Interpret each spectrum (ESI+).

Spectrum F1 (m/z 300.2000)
strong (>30%): 81.0700 [C6H9+] 91.0542 [C7H7+] 93.0698 [C7H9+] 95.0855 [C7H11+] 105.0698 [C8H9+] 107.0855 [C8H11+] 109.1011 [C8H13+] 119.0855 [C9H11+] 133.1011 [C10H13+] 145.1012 [C11H13+]
Ion formula probably C12H30NO7+. A better scan would help confirm this. Estimated probability 0.70. Elutes at 3.8 min.
Candidates for C12H26O7 [M+NH4]+, with the chance of each: Hexaethylene glycol, OCCOCCOCCOCCOCCOCCO 16%; other 84%

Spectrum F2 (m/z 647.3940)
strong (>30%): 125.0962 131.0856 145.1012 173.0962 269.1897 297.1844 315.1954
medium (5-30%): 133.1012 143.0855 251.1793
By mass alone: 145.1012 C11H13+, 143.0855 C11H11+, 133.1012 C10H13+, 131.0856 C10H11+. Candidate ion formulas, none certain: C40H55O7+ (score 0.47, explains 100%). Elutes at 3.9 min.

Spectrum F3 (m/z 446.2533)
strong (>30%): 308.2003 [C21H26NO+] 414.2275 [C24H32NO5+ (CH4O lost)]
medium (5-30%): 81.0700 [C6H9+] 95.0855 [C7H11+] 214.1226 [C14H16NO+] 237.1638 [C18H21+] 336.1954 [C22H26NO2+] 354.2066 [C22H28NO3+ (C3H8O3 lost)] 386.2326 [C23H32NO4+ (C2H4O2 lost)] 415.2303
Ion formula probably C25H36NO6+. A better scan would help confirm this. Estimated probability 0.88. Elutes at 3.9 min.

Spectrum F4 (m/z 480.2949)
strong (>30%): 58.0656 59.0609 69.0701 [C5H9+] 81.0699 [C6H9+] 109.1013 [C8H13+] 121.1012 [C9H13+] 145.1013 [C11H13+] 191.1796 [C14H23+] 209.1903 [C14H25O+] 462.2651
Composition C26H42NO7+; not identified further. Estimated probability 1.00. Elutes at 3.9 min.

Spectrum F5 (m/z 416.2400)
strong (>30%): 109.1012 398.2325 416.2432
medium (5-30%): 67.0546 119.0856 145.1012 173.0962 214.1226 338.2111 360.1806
By mass alone: 145.1012 C11H13+, 119.0856 C9H11+, 109.1012 C8H13+, 67.0546 C5H7+. Candidate ion formulas, none certain: C22H35NNaO5+ (score 0.49, explains 94%). Elutes at 3.9 min.

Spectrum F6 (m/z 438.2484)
strong (>30%): 81.0700 [C6H9+] 95.0855 [C7H11+] 145.1011 [C11H13+] 189.0909 [C12H13O2+] 237.1638 [C18H21+] 265.1585 283.1690 311.1634 [C20H23O3+] 343.1907 [C21H27O4+ (C2H9NO3 lost)] 361.2010 [C21H29O5+ (C2H7NO2 lost)]
Likely formula C23H32O7 ([M+NH4]+, ion C23H36NO7+). Estimated probability 0.97. Elutes at 3.9 min.

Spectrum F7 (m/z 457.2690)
strong (>30%): 337.1771 [C17H25N2O5+] 397.1989 [C24H29O5+ (C2H8N2 lost)] 457.2704 [precursor]
medium (5-30%): 69.0702 [C5H9+] 95.0856 [C7H11+] 109.1012 [C8H13+] 184.1120 [C13H14N+] 287.1385 [C16H19N2O3+] 397.2490 [C24H33N2O3+ (C2H4O2 lost)] 398.2023
Ion formula probably C26H37N2O5+. Estimated probability 0.80. Elutes at 4.0 min.
Candidates for C26H38N2O6 [M+H-H2O]+, with the chance of each: CC(=O)ON=C(C)C1C(C[N+](=O)[O-])CC2C3CC=C4CC(OC(C)=O)CCC4(C)C3CCC21C 19%; other 81%

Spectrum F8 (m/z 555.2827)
strong (>30%): 81.0700 [C6H9+] 83.0856 [C6H11+] 95.0856 [C7H11+] 121.1012 [C9H13+] 135.1168 [C10H15+] 219.2109 [C16H27+] 237.2212 [C16H29O+] 311.2573 [C19H35O3+]
medium (5-30%): 69.0702 [C5H9+] 97.1012 [C7H13+]
Likely formula C25H46O11S ([M+H]+, ion C25H47O11S+). Class: Glycerolipids. Estimated probability 0.87. Elutes at 4.0 min.

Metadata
Source given for the study: environmental samples
MS platform: Q Exactive
Study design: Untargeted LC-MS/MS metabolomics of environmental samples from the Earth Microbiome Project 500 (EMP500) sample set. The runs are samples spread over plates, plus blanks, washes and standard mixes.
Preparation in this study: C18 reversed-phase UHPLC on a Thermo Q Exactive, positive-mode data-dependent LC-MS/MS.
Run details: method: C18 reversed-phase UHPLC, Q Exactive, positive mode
Project: EMP 500 Metabolomics
Accession: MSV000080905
